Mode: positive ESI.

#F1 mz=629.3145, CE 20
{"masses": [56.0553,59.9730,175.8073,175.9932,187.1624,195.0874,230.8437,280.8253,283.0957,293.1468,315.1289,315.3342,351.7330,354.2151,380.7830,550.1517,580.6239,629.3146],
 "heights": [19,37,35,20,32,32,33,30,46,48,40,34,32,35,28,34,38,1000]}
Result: Tentative composition C26H54KO14+. Another ion of the same compound would help confirm this.

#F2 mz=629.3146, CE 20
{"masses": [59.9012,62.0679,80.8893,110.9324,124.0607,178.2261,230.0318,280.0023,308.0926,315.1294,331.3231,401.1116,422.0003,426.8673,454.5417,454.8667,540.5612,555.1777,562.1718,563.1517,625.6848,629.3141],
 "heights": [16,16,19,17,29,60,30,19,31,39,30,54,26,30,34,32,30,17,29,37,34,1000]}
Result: Tentative composition C26H54KO14+. Another ion of the same compound would help confirm this.

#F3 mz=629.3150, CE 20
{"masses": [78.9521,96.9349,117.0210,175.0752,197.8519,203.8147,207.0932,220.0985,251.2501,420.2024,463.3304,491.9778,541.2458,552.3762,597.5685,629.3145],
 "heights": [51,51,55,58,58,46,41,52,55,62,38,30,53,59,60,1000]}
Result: Tentative composition C26H54KO14+. Another ion of the same compound would help confirm this.

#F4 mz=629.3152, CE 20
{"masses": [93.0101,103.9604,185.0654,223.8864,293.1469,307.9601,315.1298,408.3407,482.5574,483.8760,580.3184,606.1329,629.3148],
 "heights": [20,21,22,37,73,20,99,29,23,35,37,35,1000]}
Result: Tentative composition C26H54KO14+. Another ion of the same compound would help confirm this.

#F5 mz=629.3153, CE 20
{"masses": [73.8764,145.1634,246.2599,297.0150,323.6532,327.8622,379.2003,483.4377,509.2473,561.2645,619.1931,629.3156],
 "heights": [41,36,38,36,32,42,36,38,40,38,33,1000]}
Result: Tentative composition C26H54KO14+. Another ion of the same compound would help confirm this.

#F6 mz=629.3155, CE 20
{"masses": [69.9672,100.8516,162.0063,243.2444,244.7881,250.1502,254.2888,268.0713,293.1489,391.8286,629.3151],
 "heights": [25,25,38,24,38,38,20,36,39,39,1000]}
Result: Tentative composition C26H54KO14+. Another ion of the same compound would help confirm this.

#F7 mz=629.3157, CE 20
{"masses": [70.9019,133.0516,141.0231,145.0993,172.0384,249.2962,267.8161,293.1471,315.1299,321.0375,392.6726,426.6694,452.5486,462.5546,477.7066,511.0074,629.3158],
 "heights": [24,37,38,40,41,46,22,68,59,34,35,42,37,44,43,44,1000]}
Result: Tentative composition C26H54KO14+. Another ion of the same compound would help confirm this.

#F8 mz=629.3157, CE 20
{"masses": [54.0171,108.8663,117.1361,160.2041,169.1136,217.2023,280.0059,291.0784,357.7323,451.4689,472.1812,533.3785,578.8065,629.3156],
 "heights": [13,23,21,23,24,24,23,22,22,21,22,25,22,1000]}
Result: Tentative composition C26H54KO14+. Another ion of the same compound would help confirm this.

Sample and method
Organism listed for the study: Homo sapiens
Dataset: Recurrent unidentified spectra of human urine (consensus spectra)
